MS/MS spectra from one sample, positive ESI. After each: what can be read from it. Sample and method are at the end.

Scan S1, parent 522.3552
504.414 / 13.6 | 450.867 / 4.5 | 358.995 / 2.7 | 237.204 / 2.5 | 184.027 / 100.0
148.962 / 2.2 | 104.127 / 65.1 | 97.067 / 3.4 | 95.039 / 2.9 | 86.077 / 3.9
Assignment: Ion formula probably C26H53NO7P+. Likely class: Glycerophospholipids. (p = 0.66). Eluted at 36.3 min.
Peaks:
- 184.027 = C8H9O3P+•

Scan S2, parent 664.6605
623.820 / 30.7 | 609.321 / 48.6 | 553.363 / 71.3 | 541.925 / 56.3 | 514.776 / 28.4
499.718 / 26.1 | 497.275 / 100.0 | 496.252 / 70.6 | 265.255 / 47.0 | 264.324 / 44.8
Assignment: The ion is C43H86NO3+. This scan alone may not settle the call. Some main peaks are unassigned, so the spectrum may be mixed. Eluted at 36.3 min.

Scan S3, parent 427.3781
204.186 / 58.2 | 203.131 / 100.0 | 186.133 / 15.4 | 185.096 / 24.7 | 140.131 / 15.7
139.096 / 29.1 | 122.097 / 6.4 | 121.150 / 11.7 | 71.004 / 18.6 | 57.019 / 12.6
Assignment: The ion is C26H51O4+. This scan alone may not settle the call. Some main peaks are unassigned, so the spectrum may be mixed. Eluted at 36.3 min.

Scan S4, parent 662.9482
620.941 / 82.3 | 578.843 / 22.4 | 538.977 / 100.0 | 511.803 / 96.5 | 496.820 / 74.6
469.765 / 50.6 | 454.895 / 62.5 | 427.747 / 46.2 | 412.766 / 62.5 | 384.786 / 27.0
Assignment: Likely inorganic or metal-containing ion. (p = 0.65). Eluted at 36.3 min.

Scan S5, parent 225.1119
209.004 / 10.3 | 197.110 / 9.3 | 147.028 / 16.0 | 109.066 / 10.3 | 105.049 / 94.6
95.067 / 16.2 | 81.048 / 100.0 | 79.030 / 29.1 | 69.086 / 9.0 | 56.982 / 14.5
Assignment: The ion is C12H17O4+. This scan alone may not settle the call. Eluted at 36.3 min.

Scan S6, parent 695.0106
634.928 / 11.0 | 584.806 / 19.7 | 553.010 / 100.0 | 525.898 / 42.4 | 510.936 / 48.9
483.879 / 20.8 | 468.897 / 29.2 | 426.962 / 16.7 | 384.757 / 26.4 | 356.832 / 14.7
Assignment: Likely inorganic or metal-containing ion. (p = 0.65). Eluted at 36.3 min.

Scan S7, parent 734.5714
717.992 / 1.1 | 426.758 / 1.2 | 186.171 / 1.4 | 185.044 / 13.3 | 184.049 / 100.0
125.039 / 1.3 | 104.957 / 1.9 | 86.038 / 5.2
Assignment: Formula candidates: C40H81NO8P+ (score 0.09, explains 68%). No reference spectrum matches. Eluted at 36.3 min.

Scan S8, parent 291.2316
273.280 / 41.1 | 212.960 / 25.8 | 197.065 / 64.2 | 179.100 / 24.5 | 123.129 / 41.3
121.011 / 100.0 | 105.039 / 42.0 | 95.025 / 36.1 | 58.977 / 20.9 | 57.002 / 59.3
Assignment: Ion formula probably C19H31O2+. Some main peaks are unassigned, so the spectrum may be mixed. Eluted at 36.4 min.

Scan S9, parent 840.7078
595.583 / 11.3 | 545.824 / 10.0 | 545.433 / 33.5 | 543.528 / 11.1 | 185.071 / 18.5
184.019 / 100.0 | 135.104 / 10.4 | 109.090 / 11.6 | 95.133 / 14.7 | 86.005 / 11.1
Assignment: Ion formula probably C53H94NO6+. Some main peaks are unassigned, so the spectrum may be mixed. Eluted at 36.4 min.

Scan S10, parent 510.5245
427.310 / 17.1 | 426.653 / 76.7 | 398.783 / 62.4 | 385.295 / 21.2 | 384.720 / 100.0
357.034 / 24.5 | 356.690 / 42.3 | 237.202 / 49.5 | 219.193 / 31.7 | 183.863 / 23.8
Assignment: Ion formula probably C33H68NO2+. Some main peaks are unassigned, so the spectrum may be mixed. Eluted at 36.4 min.

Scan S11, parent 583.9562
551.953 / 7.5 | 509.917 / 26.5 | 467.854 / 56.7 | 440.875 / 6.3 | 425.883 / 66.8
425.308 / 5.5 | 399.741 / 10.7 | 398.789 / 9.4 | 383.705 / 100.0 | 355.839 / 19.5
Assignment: Likely inorganic or metal-containing ion. (p = 0.65). Eluted at 36.4 min.

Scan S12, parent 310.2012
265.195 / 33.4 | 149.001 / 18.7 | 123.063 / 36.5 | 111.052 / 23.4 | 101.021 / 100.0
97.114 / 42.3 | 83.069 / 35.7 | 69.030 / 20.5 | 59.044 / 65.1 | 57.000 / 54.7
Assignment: Ion formula probably C17H28NO4+. Some main peaks are unassigned, so the spectrum may be mixed. Eluted at 36.4 min.

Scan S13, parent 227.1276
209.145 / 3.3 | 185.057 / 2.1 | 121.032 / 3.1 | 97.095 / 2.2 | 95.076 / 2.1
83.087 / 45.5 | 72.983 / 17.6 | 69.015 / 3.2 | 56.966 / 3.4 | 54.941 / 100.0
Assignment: The ion is C12H19O4+. This scan alone may not settle the call. Some main peaks are unassigned, so the spectrum may be mixed. Eluted at 36.4 min.

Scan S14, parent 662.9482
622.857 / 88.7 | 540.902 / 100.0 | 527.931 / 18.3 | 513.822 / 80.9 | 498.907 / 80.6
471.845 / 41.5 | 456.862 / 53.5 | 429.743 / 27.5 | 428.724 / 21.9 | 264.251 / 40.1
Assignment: Likely inorganic or metal-containing ion. (p = 0.65). Eluted at 36.4 min.

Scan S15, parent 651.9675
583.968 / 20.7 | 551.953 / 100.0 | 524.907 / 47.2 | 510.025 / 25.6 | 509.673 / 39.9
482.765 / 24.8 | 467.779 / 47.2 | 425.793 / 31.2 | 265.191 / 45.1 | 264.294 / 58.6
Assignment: Likely inorganic or metal-containing ion. (p = 0.65). Eluted at 36.4 min.

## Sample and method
Organism or sample type: Homo sapiens
Mass spectrometer: Orbitrap Eclipse
Preparation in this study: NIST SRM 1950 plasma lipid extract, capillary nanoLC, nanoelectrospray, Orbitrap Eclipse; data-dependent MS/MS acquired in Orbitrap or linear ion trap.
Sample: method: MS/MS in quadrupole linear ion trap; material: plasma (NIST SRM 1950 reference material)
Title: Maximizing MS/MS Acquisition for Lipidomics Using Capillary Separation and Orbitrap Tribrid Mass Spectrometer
